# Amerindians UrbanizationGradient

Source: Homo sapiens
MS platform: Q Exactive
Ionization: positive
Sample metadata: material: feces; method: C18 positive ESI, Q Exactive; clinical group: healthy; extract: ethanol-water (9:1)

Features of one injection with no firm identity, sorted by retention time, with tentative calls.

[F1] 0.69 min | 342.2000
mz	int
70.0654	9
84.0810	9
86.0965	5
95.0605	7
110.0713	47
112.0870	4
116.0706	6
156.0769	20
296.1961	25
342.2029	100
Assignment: Neutral losses: CH2O2 to 296.1961. Ranked ion formulas (unconfirmed): C16H28N3O5+ (100% of fragment height); C14H29N3NaO5+ (97% of fragment height). The first would be C16H27N3O5 as [M+H]+. If C16H28N3O5+: main product ions: 296.1961 C15H26N3O3+, 156.0769 C6H10N3O2+, 116.0706 C5H10NO2+, 112.0870 C5H10N3+, 110.0713 C5H8N3+, 95.0605 C5H7N2+, 86.0965 C5H12N+, 84.0810 C5H10N+, 70.0654 C4H8N+.

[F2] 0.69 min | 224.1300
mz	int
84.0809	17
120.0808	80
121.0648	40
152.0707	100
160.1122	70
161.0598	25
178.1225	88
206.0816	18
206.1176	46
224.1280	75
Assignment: Fragments with one fitting formula: 160.1122 C11H14N+, 120.0808 C8H10N+, 84.0809 C5H10N+. Often a marker: 120.0808 (phenylalanine immonium), 84.0809 (lysine or pipecolate immonium); isomers are possible.

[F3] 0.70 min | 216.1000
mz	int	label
70.0655	25	C4H8N+
72.0811	13
86.0965	13
93.0699	6	C7H9+
96.0444	26	C5H6NO+
116.0706	19	C5H10NO2+
121.0648	100	C8H9O+ (C5H5NO lost)
189.0692	7
198.0758	11
216.1020	50	C13H14NO2+ precursor
Assignment: Ion C13H14NO2+, likely [M+H]+ of C13H13NO2; structure open.

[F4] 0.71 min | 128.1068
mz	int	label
55.0547	21	C4H7+ (C3H7NO lost)
69.0702	26	C5H9+ (C2H5NO lost)
81.0700	100	C6H9+ (CH5NO lost)
83.0492	20	C5H7O+ (C2H7N lost)
85.0285	40
85.0649	20	C5H9O+ (C2H5N lost)
86.0965	33	C5H12N+ (C2H2O lost)
99.0805	23	C6H11O+ (CH3N lost)
109.0648	20
128.1070	42	C7H14NO+ precursor
Assignment: Ion C7H14NO+, likely [M+H]+ of C7H13NO; structure open.

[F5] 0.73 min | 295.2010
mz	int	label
81.0336	4
84.0809	27	C5H10N+
86.0965	13	C5H12N+
96.0444	7	C5H6NO+
100.0757	34	C5H10NO+
105.0699	97	C8H9+
106.0732	4
122.0964	100	C8H12N+
130.0863	25	C6H12NO2+
174.1127	8	C8H16NO3+
Assignment: Tentative composition C16H27N2O3+.

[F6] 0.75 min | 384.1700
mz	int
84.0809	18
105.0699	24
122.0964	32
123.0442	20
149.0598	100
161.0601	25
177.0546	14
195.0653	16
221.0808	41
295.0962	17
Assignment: Fragments with one fitting formula: 122.0964 C8H12N+, 105.0699 C8H9+, 84.0809 C5H10N+. Often a marker: 84.0809 (lysine or pipecolate immonium); isomers are possible.

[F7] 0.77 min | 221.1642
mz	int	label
81.0337	15	C5H5O+
105.0699	100	C8H9+
111.0440	8
121.0648	13	C8H9O+
122.0964	71	C8H12N+ (C5H9NO lost)
161.0599	15
164.1071	11	C10H14NO+ (C3H7N lost)
176.0706	9
176.1068	18	C11H14NO+ (C2H7N lost)
221.1636	25	C13H21N2O+ precursor
Assignment: Tentative composition C13H21N2O+.
Candidates for C13H20N2O [M+H]+, with the chance of each: 0.22 5-amino-N-(2-phenylethyl)pentanamide, NCCCCC(=O)NCCc1ccccc1 | 0.07 4-amino-N-(2-phenylethyl)pentanamide, CC(N)CCC(=O)NCCc1ccccc1 | 0.06 3-(methylamino)-N-(2-phenylethyl)butanamide, CNC(C)CC(=O)NCCc1ccccc1 | 0.65 none of these

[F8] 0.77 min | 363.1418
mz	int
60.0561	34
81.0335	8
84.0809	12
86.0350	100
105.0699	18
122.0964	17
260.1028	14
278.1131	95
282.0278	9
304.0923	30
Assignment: Fragments with one fitting formula: 122.0964 C8H12N+, 105.0699 C8H9+, 84.0809 C5H10N+.

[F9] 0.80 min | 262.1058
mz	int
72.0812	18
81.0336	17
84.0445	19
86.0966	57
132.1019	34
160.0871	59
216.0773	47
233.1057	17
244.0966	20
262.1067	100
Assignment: Neutral losses: H2O to 244.0966. Fragments with one fitting formula: 86.0966 C5H12N+, 84.0445 C4H6NO+, 72.0812 C4H10N+. Often a marker: 86.0966 (leucine or isoleucine immonium), 84.0445 (glutamate or glutamine fragment); isomers are possible.

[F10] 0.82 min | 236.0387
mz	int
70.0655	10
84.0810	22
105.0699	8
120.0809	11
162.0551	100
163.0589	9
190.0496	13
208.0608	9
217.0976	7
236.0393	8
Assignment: Fragments with one fitting formula: 105.0699 C8H9+. Ranked ion formulas (unconfirmed): C11H10NO3S+ (51% of fragment height).

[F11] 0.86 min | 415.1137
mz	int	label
70.0654	23	C4H8N+
84.0809	8	C5H10N+
86.0965	29
116.0706	42	C5H10NO2+
162.0551	100	C9H8NO2+
187.1442	17
190.0499	35	C10H8NO3+
208.0606	48	C10H10NO4+
229.1547	53
282.0275	8
Assignment: Tentative composition C20H19N2O8+. This scan alone may not settle the call.

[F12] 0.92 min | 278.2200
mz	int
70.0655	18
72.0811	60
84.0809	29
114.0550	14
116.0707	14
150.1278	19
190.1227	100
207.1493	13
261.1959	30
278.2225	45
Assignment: Fragments with one fitting formula: 84.0809 C5H10N+, 72.0811 C4H10N+, 70.0655 C4H8N+. Often a marker: 84.0809 (lysine or pipecolate immonium), 70.0655 (proline immonium); isomers are possible.

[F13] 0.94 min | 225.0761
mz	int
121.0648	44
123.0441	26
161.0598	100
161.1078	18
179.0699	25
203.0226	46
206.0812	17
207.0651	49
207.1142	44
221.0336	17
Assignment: Neutral losses: H2O to 207.0651, CH2O2 to 179.0699, CH2O2 + H2O to 161.0598.

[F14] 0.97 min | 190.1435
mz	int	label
81.0337	15	C5H5O+
86.0965	100	C5H12N+
87.0998	13
109.1012	5	C8H13+ (CH7NO3 lost)
137.0598	5
144.1383	15	C8H18NO+ (CH2O2 lost)
147.0634	9
162.0550	33
172.1603	8
190.1437	17	C9H20NO3+ precursor
Assignment: Ion C9H20NO3+, likely [M+H]+ of C9H19NO3; structure open. Class: Carboxylic acids and derivatives.

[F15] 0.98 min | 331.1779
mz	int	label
84.0809	55	C5H10N+
86.0965	29	C5H12N+
123.0440	46	C7H7O2+
129.1022	64	C6H13N2O+
149.0598	34	C9H9O2+
157.0762	64	C10H9N2+
194.1037	42
203.0226	40
313.1662	100	C17H21N4O2+ (H2O lost)
331.1731	40	C17H23N4O3+ precursor
Assignment: Ion C17H23N4O3+, likely [M+H]+ of C17H22N4O3; structure open.
Candidates for C17H22N4O3 [M+H]+, with the chance of each: 0.12 NCCCCC1NC(=O)C2CC3(O)c4ccccc4NC3N2C1=O (in silico) | 0.88 none of these
